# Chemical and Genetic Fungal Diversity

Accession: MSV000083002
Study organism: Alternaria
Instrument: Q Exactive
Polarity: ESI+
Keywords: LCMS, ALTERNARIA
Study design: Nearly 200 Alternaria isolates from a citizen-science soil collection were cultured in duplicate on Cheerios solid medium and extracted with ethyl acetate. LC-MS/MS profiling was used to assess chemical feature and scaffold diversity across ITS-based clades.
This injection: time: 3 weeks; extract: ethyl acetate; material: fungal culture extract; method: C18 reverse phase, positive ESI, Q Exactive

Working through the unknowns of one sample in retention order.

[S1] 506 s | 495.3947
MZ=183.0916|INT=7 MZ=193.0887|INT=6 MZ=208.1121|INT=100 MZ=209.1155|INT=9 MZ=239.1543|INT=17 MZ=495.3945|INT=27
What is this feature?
Formula candidates: C32H51N2O2+ (76% of fragment height). The first would be C32H50N2O2 as [M+H]+. If C32H51N2O2+: peaks explained: 239.1543 C16H19N2+, 208.1121 C15H14N+, 183.0916 C12H11N2+. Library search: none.

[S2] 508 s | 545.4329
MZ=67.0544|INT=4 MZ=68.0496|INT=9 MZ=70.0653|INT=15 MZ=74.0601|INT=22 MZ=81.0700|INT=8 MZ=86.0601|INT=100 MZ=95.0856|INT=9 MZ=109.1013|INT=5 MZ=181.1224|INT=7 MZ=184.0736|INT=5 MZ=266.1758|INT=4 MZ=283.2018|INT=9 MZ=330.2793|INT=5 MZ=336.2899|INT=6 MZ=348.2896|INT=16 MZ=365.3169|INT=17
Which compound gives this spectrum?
Formula candidates: C33H57N2O4+ (100% of fragment height). The first would be C33H56N2O4 as [M+H]+. If C33H57N2O4+: main product ions: 365.3169 C22H41N2O2+, 348.2896 C22H38NO2+, 336.2899 C21H38NO2+, 330.2793 C22H36NO+, 283.2018 C15H27N2O3+, 266.1758 C15H24NO3+, 181.1224 C11H17O2+, 109.1013 C8H13+, 95.0856 C7H11+, 86.0601 C4H8NO+, 81.0700 C6H9+, 74.0601 C3H8NO+, 70.0653 C4H8N+, 68.0496 C4H6N+, 67.0544 C5H7+. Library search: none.

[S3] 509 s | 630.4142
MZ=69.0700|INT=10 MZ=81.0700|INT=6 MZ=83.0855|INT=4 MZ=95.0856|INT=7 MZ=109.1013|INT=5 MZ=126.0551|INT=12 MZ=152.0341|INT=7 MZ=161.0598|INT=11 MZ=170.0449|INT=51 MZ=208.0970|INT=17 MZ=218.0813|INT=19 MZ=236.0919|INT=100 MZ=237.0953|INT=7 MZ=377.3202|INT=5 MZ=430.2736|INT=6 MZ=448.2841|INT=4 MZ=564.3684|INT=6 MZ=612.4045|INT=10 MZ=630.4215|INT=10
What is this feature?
Fragments with one fitting formula: 170.0449 C7H8NO4+, 126.0551 C6H8NO2+, 95.0856 C7H11+, 81.0700 C6H9+, 69.0700 C5H9+. Formula candidates: C40H56NO5+ (96% of fragment height). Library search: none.
